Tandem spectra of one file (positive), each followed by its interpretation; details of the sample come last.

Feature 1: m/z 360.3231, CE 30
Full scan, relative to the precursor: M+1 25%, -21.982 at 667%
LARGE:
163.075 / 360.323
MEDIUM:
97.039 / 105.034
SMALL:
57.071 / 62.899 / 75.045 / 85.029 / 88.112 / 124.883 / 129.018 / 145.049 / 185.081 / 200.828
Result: Composition C22H43NNaO+; not identified further. This ion alone may not settle the call. Retention 748 s.

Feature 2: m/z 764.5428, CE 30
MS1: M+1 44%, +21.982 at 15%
LARGE:
184.073 [C5H15NO4P+]
MEDIUM:
86.097 [C5H12N+] / 764.542 [precursor]
Result: Tentative composition C40H79NO10P+. Likely class: Glycerophospholipids. Confidence 0.59. Retention 743 s.

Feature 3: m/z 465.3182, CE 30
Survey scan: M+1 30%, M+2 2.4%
LARGE:
71.086 [C5H11+] / 72.022 / 465.317 [precursor]
MEDIUM:
57.071 [C4H9+] / 85.101 [C6H13+] / 97.035 / 149.023 [C8H5O3+] / 181.047 [C7H10NaO4+] / 383.315 [C21H44NaO4+ loss of C4H2O2] / 405.298 [C23H42NaO4+ loss of C2H4O2]
SMALL:
74.097 / 81.070 [C6H9+] / 86.105 / 102.128 / 140.991 / 200.988 / 331.107
Result: Tentative composition C25H46NaO6+. Retention 744 s.

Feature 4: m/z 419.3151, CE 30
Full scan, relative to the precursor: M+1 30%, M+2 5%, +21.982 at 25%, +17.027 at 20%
LARGE:
57.071 [C4H9+] / 71.086 [C5H11+] / 85.102 [C6H13+] / 149.023 [C8H5O3+]
MEDIUM:
57.034 [C3H5O+] / 71.892 / 75.045 [C3H7O2+] / 167.034 [C8H7O4+]
SMALL:
127.148 [C9H19+]
Result: Likely formula C26H42O4 ([M+H]+, ion C26H43O4+). Likely class: Benzene and substituted derivatives. Confidence 0.97. Retention 731 s.
Structure candidates for C26H42O4 [M+H]+, most likely first: 30% Diisononyl phthalate, CC(C)CCCCCCOC(=O)c1ccccc1C(=O)OCCCCCCC(C)C; 5% Bis(3,5,5-trimethylhexyl) phthalate, CC(CCOC(=O)c1ccccc1C(=O)OCCC(C)CC(C)(C)C)CC(C)(C)C; 3% bis(2,4-dimethylheptyl) benzene-1,2-dicarboxylate, CCCC(C)CC(C)COC(=O)c1ccccc1C(=O)OCC(C)CC(C)CCC; 62% not listed

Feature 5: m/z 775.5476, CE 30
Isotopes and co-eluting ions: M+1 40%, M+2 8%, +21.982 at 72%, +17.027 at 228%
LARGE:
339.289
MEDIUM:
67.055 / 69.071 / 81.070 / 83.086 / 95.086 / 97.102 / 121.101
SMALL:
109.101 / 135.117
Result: Tentative composition C42H80O10P+. Retention 752 s.

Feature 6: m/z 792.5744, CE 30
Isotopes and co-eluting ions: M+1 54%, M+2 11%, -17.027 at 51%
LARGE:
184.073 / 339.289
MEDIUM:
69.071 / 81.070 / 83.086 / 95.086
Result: Composition C42H83NO10P+; not identified further. Retention 750 s.

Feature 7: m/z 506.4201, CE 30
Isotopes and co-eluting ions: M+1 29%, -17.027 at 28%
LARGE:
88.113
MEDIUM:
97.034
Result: Small ions: 88.113 C5H14N+. Candidate ion formulas, none certain: C31H56NO4+, score 0.91. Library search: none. Retention 737 s.

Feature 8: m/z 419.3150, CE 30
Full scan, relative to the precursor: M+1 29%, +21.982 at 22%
LARGE:
57.071 [C4H9+] / 71.086 [C5H11+] / 85.102 [C6H13+] / 149.023 [C8H5O3+]
MEDIUM:
127.148 [C9H19+] / 167.034 [C8H7O4+]
Result: Likely formula C26H42O4 ([M+H]+, ion C26H43O4+). Likely class: Benzene and substituted derivatives. Confidence 0.98. Retention 742 s.
Structure candidates for C26H42O4 [M+H]+, most likely first: 30% Diisononyl phthalate, CC(C)CCCCCCOC(=O)c1ccccc1C(=O)OCCCCCCC(C)C; 5% Bis(3,5,5-trimethylhexyl) phthalate, CC(CCOC(=O)c1ccccc1C(=O)OCCC(C)CC(C)(C)C)CC(C)(C)C; 3% bis(2,4-dimethylheptyl) benzene-1,2-dicarboxylate, CCCC(C)CC(C)COC(=O)c1ccccc1C(=O)OCC(C)CC(C)CCC; 62% not listed

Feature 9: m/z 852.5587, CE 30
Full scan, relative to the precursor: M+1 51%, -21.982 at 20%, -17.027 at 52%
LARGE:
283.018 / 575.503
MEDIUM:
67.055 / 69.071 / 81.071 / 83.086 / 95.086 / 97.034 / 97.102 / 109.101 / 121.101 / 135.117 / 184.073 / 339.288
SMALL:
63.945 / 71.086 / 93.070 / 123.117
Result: Composition C43H83NO13P+; not identified further. Retention 751 s.

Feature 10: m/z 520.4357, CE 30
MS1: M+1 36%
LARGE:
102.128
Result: Small ions: 102.128 C6H16N+. Candidate ion formulas, none certain: C32H58NO4+, score 0.70. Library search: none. Retention 739 s.

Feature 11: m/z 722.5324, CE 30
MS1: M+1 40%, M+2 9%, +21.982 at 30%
LARGE:
184.073 [C5H15NO4P+]
MEDIUM:
86.097 [C5H12N+] / 722.532 [precursor]
SMALL:
125.000 [C2H6O4P+]
Result: A weak lead: PC 30:0;O, C38H76NO9P, [M+H]+. Confidence 0.74. Retention 739 s.

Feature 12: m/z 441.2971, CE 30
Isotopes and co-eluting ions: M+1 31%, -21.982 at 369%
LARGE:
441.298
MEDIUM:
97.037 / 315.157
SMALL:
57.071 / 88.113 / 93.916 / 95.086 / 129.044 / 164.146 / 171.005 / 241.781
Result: Composition C26H42NaO4+; not identified further. This scan alone may not settle the call. Retention 735 s.

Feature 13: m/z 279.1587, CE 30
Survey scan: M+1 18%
LARGE:
57.071 [C4H9+] / 149.023 [C8H5O3+]
Result: Likely formula C16H22O4 ([M+H]+, ion C16H23O4+). Likely class: Benzene and substituted derivatives. Confidence 1.00. Retention 743 s.
Structure candidates for C16H22O4 [M+H]+, most likely first: 30% Dibutyl phthalate, CCCCOC(=O)c1ccccc1C(=O)OCCCC; 11% Diisobutyl phthalate, CC(C)COC(=O)c1ccccc1C(=O)OCC(C)C; 59% not listed

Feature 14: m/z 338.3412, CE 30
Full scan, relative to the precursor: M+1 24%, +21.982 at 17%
LARGE:
57.071 [C4H9+] / 69.071 [C5H9+] / 83.086 [C6H11+] / 95.086 [C7H11+] / 97.102 [C7H13+] / 303.304 / 321.315 / 338.341 [precursor]
MEDIUM:
55.055 [C4H7+] / 67.055 [C5H7+] / 71.086 [C5H11+] / 81.070 [C6H9+] / 85.102 [C6H13+] / 86.061 [C4H8NO+] / 93.070 [C7H9+] / 97.036 / 97.065 [C6H9O+] / 100.076 [C5H10NO+] / 107.086 [C8H11+] / 109.101 [C8H13+] / 111.081 [C7H11O+] / 111.117 [C8H15+] / 114.091 [C6H12NO+] / 121.101 [C9H13+] / 123.117 [C9H15+] / 125.096 [C8H13O+] / 125.133 [C9H17+] / 128.107 [C7H14NO+] / 135.117 [C10H15+] / 139.111 [C9H15O+] / 142.122 [C8H16NO+] / 149.132 [C11H17+] / 163.148 [C12H19+]
SMALL:
137.132 [C10H17+] / 153.127 [C10H17O+] / 177.164 [C13H21+]
Result: Likely the lipid FA 22:1 amide (C22H43NO, [M+H]+). Confidence 0.85. Retention 747 s.

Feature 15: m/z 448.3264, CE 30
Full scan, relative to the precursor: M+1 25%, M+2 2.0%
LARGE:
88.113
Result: Small ions: 88.113 C5H14N+. Candidate ion formulas, none certain: C23H46NO7+, score 0.81. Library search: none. Retention 749 s.

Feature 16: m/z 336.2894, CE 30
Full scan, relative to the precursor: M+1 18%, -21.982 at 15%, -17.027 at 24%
LARGE:
55.055 [C4H7+] / 57.071 [C4H9+] / 67.055 [C5H7+] / 69.071 [C5H9+] / 71.945 / 79.055 [C6H7+] / 81.070 [C6H9+] / 83.086 [C6H11+] / 93.070 [C7H9+] / 95.086 [C7H11+] / 97.036 / 105.070 [C8H9+] / 107.086 [C8H11+] / 109.101 [C8H13+] / 119.086 [C9H11+] / 121.102 [C9H13+] / 123.117 [C9H15+] / 131.085 [C10H11+] / 133.101 [C10H13+] / 135.081 [C9H11O+] / 135.117 [C10H15+] / 147.117 [C11H15+] / 149.096 [C10H13O+] / 151.148 [C11H19+] / 161.096 [C11H13O+] / 161.132 / 163.148 [C12H19+] / 171.116 [C13H15+] / 175.147 / 269.226 [C20H29+ loss of CH9NO2] / 319.298
MEDIUM:
91.054 [C7H7+] / 97.102 [C7H13+] / 137.133 [C10H17+] / 245.227 [C18H29+ loss of C3H9NO2] / 287.235
Result: A weak lead: FA 20:4 methyl ester, C21H34O2, [M+NH4]+. Confidence 0.51. Retention 733 s.

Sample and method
Organism: Mus musculus
Acquired on: Thermo Q Exactive Plus Orbitrap
Study design: Mouse N2A cells lacking Piezo1 were transfected with an empty tdTomato vector (mock), TMEM120A or TMEM120B. Lipid profiles were compared to test whether TMEM120A changes cellular lipid content, which could explain its inhibition of PIEZO2 channels.
Sample metadata: material: Neuro2A cells; strain: N2A Piezo1 knockout cell line; method: positive ionization, reversed phase lipidomics; time: 48 hours after transfection; chromatography: Reversed phase; Agilent InfinityLab Poroshell 120 EC-C18 (100 x 3mm,2.7um)
Title: Analysis of lipid profiles of N2A-Pz1-KO cells expressing tdTOMATO-vector (mock), TMEM120A, or TMEM120B
